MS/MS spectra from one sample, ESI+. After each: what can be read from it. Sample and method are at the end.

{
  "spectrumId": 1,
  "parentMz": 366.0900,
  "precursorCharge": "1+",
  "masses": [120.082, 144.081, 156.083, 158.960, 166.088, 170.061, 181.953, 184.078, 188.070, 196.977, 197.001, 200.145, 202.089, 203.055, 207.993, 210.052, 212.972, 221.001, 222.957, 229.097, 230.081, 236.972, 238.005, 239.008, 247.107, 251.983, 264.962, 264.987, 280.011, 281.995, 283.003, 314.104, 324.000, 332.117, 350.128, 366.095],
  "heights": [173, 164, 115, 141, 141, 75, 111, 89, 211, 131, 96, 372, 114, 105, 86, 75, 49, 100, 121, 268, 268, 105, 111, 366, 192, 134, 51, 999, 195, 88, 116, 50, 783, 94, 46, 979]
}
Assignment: Likely metal adduct ion. Elutes at 0.5 min.

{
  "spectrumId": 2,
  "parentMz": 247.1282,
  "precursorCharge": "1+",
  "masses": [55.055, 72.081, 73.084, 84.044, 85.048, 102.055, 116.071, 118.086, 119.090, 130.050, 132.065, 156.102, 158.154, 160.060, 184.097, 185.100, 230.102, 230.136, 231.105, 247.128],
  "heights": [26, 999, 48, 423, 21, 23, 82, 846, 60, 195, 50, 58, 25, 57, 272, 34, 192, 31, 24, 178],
  "ann": ["", "C4H10N+", "", "C4H6NO+", "", "", "C5H10NO2+", "C5H12NO2+", "", "C5H8NO3+", "C5H10NO3+", "C8H14NO2+ (loss of C2H5NO3)", "", "C6H10NO4+ (loss of C4H9NO)", "C9H14NO3+ (loss of CH5NO2)", "", "C10H16NO5+ (loss of NH3)", "", "", "precursor"]
}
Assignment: Tentatively gamma-glutamylvaline, CC(C)C(NC(=O)CCC(N)C(=O)O)C(=O)O (C10H18N2O5, [M+H]+). Class: Carboxylic acids and derivatives. Elutes at 0.4 min.
Ranked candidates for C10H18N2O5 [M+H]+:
  gamma-glutamylvaline, CC(C)C(NC(=O)CCC(N)C(=O)O)C(=O)O (70%)
  2-amino-5-[[(1S)-1-carboxybutyl]amino]-5-oxopentanoic acid, CCCC(NC(=O)CCC(N)C(=O)O)C(=O)O (4%)
  not listed (26%)

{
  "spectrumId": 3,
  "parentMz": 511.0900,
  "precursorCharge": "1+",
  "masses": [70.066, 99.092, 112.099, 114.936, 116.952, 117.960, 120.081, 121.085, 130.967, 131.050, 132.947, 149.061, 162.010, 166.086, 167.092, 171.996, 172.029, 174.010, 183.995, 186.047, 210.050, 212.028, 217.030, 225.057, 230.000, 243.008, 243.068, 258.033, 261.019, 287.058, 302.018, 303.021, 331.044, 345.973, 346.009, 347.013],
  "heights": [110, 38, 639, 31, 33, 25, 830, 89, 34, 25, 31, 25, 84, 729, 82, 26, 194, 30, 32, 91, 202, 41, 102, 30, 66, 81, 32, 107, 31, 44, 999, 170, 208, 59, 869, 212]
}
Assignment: Fragments with one fitting formula: 120.081 C8H10N+, 70.066 C4H8N+. Possible markers: 120.081 (phenylalanine immonium). Elutes at 0.5 min.

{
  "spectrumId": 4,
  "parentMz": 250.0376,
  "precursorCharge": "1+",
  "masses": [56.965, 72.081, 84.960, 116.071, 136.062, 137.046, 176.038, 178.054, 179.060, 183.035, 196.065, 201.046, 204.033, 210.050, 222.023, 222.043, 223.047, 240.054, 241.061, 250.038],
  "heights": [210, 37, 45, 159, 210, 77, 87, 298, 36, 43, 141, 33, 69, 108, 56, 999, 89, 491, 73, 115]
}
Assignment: Reads as calcium adduct ion (CaC10H12NO4+). Elutes at 0.5 min.

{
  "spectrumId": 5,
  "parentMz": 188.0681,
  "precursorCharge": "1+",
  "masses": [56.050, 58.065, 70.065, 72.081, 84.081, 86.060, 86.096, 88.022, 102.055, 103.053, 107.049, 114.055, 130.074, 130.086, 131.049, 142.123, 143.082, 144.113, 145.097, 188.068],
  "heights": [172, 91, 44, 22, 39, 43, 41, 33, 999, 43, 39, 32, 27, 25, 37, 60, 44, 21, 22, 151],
  "ann": ["C3H6N+", "C3H8N+", "C4H8N+", "", "", "C4H8NO+", "", "", "C4H8NO2+ (loss of C5H3Na)", "C8H7+ (loss of CH4NNaO2)", "", "", "", "", "", "", "", "", "", "precursor"]
}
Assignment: Likely Phenylalanine, NC(Cc1ccccc1)C(=O)O (C9H11NO2, [M+Na]+). Another ion of the same compound would help confirm this. Elutes at 0.5 min.

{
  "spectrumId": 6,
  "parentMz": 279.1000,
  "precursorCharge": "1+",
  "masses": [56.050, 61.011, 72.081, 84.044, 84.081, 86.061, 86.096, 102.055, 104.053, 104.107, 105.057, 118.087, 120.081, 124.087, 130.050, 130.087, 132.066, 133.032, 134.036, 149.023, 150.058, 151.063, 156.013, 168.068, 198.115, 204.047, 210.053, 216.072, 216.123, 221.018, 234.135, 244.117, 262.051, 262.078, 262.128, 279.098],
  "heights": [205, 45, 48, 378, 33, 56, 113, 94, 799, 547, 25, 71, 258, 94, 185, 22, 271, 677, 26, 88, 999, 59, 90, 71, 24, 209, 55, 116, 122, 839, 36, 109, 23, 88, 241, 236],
  "ann": ["C3H6N+", "C2H5S+", "C4H10N+", "C4H6NO+", "", "C4H8NO+", "C5H12N+", "C4H8NO2+", "C4H10NS+", "C5H14NO+", "", "", "C8H10N+", "", "C5H8NO3+", "", "C5H10NO3+", "C5H9O2S+", "", "C8H5O3+", "C5H12NO2S+", "", "", "", "", "", "", "", "C10H18NO4+ (loss of HNOS)", "", "", "", "", "", "", "precursor"]
}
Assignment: Tentatively gamma-Glutamylmethionine, CSCCC(NC(=O)CCC(N)C(=O)O)C(=O)O (C10H18N2O5S, [M+H]+). Class: Carboxylic acids and derivatives. Elutes at 0.5 min.
Ranked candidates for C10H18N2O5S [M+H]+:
  gamma-Glutamylmethionine, CSCCC(NC(=O)CCC(N)C(=O)O)C(=O)O (65%)
  not listed (35%)

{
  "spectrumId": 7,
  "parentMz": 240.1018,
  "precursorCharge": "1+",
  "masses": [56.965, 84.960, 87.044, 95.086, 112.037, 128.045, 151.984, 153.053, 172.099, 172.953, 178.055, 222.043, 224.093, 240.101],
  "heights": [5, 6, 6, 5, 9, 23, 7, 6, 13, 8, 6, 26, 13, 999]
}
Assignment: Fragments with one fitting formula: 95.086 C7H11+, 87.044 C4H7O2+. Elutes at 0.5 min.

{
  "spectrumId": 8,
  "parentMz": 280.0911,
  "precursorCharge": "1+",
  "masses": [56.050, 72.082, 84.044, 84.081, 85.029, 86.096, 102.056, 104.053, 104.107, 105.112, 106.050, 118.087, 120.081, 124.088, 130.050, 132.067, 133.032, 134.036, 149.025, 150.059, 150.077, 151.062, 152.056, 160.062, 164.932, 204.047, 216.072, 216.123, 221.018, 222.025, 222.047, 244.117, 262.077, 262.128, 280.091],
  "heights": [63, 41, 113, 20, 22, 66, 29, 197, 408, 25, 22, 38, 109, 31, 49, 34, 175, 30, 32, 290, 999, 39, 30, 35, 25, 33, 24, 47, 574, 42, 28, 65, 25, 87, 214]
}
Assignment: Ion formula C8H20NNaO6P+; adduct and structure open. Elutes at 0.4 min.

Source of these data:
Organism or sample type: Homo sapiens
Mass spectrometer: Q Exactive
Preparation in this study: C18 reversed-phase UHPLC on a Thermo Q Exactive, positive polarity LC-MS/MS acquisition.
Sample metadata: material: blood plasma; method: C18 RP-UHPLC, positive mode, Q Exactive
Data set: ONR HumanStudy
